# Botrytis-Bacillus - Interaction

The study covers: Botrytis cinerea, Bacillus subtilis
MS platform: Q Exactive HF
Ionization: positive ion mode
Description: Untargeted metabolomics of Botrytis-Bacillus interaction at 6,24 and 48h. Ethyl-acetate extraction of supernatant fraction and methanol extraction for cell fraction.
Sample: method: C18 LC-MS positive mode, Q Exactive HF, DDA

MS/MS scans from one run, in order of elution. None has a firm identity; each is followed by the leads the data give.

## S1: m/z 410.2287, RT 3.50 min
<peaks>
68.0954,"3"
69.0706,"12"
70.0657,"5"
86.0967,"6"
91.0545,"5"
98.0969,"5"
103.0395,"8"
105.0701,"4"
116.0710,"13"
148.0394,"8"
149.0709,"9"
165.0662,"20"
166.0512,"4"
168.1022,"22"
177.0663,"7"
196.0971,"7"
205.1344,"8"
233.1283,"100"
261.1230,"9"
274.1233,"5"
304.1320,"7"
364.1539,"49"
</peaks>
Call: Low-mass fragments fit 168.1022 C9H14NO2+, 149.0709 C8H9N2O+, 116.0710 C5H10NO2+, 103.0395 C4H7O3+, 91.0545 C7H7+, 86.0967 C5H12N+, 70.0657 C4H8N+. Formula: undetermined. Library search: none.

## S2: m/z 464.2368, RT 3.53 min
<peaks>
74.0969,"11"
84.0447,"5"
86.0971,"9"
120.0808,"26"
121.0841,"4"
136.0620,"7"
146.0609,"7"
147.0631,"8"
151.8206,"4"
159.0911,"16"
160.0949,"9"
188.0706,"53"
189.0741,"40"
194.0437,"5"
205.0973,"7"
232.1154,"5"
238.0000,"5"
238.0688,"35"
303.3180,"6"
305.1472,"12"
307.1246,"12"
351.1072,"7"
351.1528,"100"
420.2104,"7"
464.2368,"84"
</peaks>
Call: Low-mass fragments fit 136.0620 C5H6N5+, 120.0808 C8H10N+, 84.0447 C4H6NO+, 74.0969 C4H12N+. Formula: undetermined. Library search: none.

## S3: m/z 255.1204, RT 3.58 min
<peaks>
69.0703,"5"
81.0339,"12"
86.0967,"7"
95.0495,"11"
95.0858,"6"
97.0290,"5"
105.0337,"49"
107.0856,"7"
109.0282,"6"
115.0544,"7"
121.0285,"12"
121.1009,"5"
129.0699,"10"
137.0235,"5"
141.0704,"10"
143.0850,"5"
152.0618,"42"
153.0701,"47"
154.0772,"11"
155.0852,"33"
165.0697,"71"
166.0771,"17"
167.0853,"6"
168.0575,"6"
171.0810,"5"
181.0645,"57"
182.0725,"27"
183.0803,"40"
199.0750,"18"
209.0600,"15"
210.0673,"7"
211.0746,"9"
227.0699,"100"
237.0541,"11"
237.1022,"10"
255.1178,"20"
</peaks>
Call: Low-mass fragments fit 141.0704 C11H9+, 129.0699 C10H9+, 115.0544 C9H7+, 95.0858 C7H11+, 86.0967 C5H12N+, 69.0703 C5H9+. Formula: undetermined. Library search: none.

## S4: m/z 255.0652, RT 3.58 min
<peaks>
69.0704,"4"
81.0338,"11" (C5H5O+)
86.0969,"6"
95.0495,"4"
95.0858,"6"
103.0545,"4" (C8H7+)
105.0338,"44" (C7H5O+)
107.0854,"5"
109.0287,"7" (C6H5O2+)
115.0539,"5" (C9H7+)
121.0283,"12" (C7H5O2+)
129.0701,"7"
131.0497,"4" (C9H7O+)
141.0696,"11" (C11H9+)
152.0623,"35" (C12H8+•)
153.0697,"40" (C12H9+)
154.0774,"11" (C12H10+•)
155.0855,"33" (C12H11+ (C3O4 lost))
164.8829,"4"
165.0699,"67" (C13H9+ (C2H2O4 lost))
166.0774,"11" (C13H10+•)
167.0856,"6" (C13H11+ (C2O4 lost))
171.0803,"6" (C12H11O+ (C3O3 lost))
181.0646,"45" (C13H9O+ (C2H2O3 lost))
182.0727,"27" (C13H10O+•)
183.0801,"32" (C13H11O+ (C2O3 lost))
199.0752,"16" (C13H11O2+ (C2O2 lost))
209.0595,"14" (C14H9O2+ (CH2O2 lost))
210.0671,"9" (C14H10O2+•)
211.0753,"5" (C14H11O2+ (CO2 lost))
220.0499,"6"
220.0757,"19"
227.0700,"83" (C14H11O3+ (CO lost))
237.0551,"5" (C15H9O3+ (H2O lost))
237.1019,"6"
255.0648,"100" (precursor)
</peaks>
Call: Ion C15H11O4+, likely [M+H]+ of C15H10O4; structure open. (p = 0.82)

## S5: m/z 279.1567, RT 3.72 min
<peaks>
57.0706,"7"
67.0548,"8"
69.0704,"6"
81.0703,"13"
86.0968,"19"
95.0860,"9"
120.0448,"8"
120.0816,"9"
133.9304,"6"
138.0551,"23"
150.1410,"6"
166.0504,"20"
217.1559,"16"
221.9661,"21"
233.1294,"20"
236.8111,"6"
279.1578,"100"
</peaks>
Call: Low-mass fragments fit 95.0860 C7H11+, 86.0968 C5H12N+, 81.0703 C6H9+, 69.0704 C5H9+, 67.0548 C5H7+. Formula: undetermined. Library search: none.

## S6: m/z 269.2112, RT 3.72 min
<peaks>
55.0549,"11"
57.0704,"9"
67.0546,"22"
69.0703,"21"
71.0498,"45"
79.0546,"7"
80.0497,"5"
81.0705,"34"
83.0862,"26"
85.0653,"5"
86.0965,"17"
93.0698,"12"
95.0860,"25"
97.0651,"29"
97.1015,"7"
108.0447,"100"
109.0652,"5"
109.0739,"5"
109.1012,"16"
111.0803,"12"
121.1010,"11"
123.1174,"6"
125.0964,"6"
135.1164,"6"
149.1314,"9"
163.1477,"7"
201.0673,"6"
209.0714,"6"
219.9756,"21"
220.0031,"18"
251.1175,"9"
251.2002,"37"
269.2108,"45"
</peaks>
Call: Mass differences fit H2O to 251.2002. Low-mass fragments fit 125.0964 C8H13O+, 123.1174 C9H15+, 121.1010 C9H13+, 111.0803 C7H11O+, 109.1012 C8H13+, 97.1015 C7H13+, 97.0651 C6H9O+, 95.0860 C7H11+, 93.0698 C7H9+, 85.0653 C5H9O+, 81.0705 C6H9+, 79.0546 C6H7+, 69.0703 C5H9+, 67.0546 C5H7+, 57.0704 C4H9+. Formula: undetermined. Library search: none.

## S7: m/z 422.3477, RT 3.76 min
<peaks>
57.0704,"10" (C4H9+)
66.0299,"6"
72.0553,"6"
74.0969,"100" (C4H12N+)
143.0416,"7"
263.1374,"11"
290.2177,"5"
292.1386,"5"
</peaks>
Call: Tentative composition C22H48NO6+. (p = 0.74)

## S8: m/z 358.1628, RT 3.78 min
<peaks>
71.8889,"4"
74.0970,"9" (C4H12N+)
77.8792,"4"
86.0969,"10" (C5H12N+)
120.0811,"5" (C8H10N+)
130.9734,"4"
144.1674,"4"
188.0685,"25" (C9H11NNaO2+)
210.1487,"14" (C12H20NO2+)
211.0944,"24" (C9H16NaO4+)
211.1515,"25"
218.7578,"38"
255.1572,"8"
294.0861,"10"
298.1400,"5"
303.3317,"9"
340.0917,"8"
358.1629,"100" (precursor)
</peaks>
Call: Ion C18H25NNaO5+, likely [M+Na]+ of C18H25NO5; structure open. Likely class: Carboxylic acids and derivatives. Another ion of the same compound would help confirm this. (p = 0.93)

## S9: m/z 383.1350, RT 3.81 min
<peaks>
227.0813,"65" (C13H11N2O2+)
255.0762,"100" (C14H11N2O3+)
266.0922,"62" (C15H12N3O2+)
294.0859,"10"
</peaks>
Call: Tentative composition C19H19N4O5+. Another ion of the same compound would help confirm this. (p = 0.61)

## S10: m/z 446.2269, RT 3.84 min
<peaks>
70.0657,"7" (C4H8N+)
74.0969,"20" (C4H12N+)
86.0969,"20" (C5H12N+)
114.0548,"13" (C5H8NO2+)
116.0709,"16" (C5H10NO2+)
120.0800,"4"
138.0527,"10" (C5H9NNaO2+)
159.0920,"5" (C10H11N2+)
162.0750,"3"
168.1008,"4"
182.1169,"12" (C10H16NO2+)
188.0702,"12" (C11H10NO2+)
236.0896,"23" (C10H15NNaO4+)
303.1672,"9"
349.1733,"70" (C16H26N2NaO5+ (C5H7NO lost))
418.2309,"5" (C20H33N3NaO5+ (CO lost))
446.2259,"100" (precursor)
</peaks>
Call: Ion C21H33N3NaO6+, likely [M+Na]+ of C21H33N3O6; structure open. Another ion of the same compound would help confirm this. (p = 0.87)

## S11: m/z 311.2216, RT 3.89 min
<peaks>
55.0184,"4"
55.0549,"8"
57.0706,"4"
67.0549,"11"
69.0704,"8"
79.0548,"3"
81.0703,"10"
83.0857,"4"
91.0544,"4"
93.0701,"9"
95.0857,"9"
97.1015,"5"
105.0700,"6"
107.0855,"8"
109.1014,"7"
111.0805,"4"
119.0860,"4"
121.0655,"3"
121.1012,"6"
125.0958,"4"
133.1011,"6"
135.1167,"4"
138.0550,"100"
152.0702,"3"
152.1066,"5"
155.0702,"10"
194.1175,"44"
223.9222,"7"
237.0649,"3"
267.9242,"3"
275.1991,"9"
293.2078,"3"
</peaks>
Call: Tentative composition C18H31O4+. Much of the strong signal is not assigned to this ion.

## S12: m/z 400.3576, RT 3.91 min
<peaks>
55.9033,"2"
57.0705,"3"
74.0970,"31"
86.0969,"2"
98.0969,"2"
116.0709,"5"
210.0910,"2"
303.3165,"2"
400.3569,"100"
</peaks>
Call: Candidate ion formulas, none certain: C27H46NO+ (52% of fragment height). The first would be C27H45NO as [M+H]+. Under C27H46NO+: fragments: 98.0969 C6H12N+, 86.0969 C5H12N+, 74.0970 C4H12N+, 57.0705 C4H9+. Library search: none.

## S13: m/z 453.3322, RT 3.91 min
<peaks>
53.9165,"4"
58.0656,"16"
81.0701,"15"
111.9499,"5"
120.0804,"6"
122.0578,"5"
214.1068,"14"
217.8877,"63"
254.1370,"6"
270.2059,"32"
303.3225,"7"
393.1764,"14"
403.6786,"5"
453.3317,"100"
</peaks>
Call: Low-mass fragments fit 81.0701 C6H9+, 58.0656 C3H8N+. Formula: undetermined. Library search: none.

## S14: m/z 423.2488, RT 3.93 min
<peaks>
57.0704,"10" (C4H9+)
63.0676,"4"
74.0970,"100" (C4H12N+)
86.0969,"5" (C5H12N+)
111.0443,"26" (C6H7O2+)
148.1117,"12" (C10H14N+)
194.1162,"7"
245.2626,"4"
258.1491,"6" (C16H20NO2+)
303.3229,"6"
337.2684,"4"
</peaks>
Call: Tentative composition C22H35N2O6+. Another ion of the same compound would help confirm this. (p = 0.63)

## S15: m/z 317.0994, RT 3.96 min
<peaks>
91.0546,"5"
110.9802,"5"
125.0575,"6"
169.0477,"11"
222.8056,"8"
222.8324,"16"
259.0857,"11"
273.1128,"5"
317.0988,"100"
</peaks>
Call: Tentative composition C15H18NaO6+. This scan alone may not settle the call.

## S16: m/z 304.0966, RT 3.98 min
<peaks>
55.9351,"9"
64.8895,"3"
86.0968,"18"
91.0547,"12" (C7H7+)
115.0548,"5" (C9H7+)
145.0649,"11" (C10H9O+)
154.0653,"13" (C11H8N+)
155.0728,"4"
165.9707,"5"
173.0598,"9" (C11H9O2+)
179.9875,"6"
182.0034,"5"
182.0604,"22" (C12H8NO+)
183.0685,"4"
183.9818,"4"
190.0856,"7"
191.9861,"7"
202.0860,"14"
217.0885,"4"
230.0968,"6" (C17H12N+ (C2H2O3 lost))
232.1120,"30" (C17H14N+ (C2O3 lost))
241.0872,"16"
242.0958,"30"
243.1029,"16"
258.1490,"26"
259.0979,"6"
260.1069,"100" (C18H14NO+ (CO2 lost))
286.1072,"3"
304.0959,"44" (precursor)
</peaks>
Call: Ion C19H14NO3+, likely [M+H]+ of C19H13NO3; structure open. (p = 0.84)
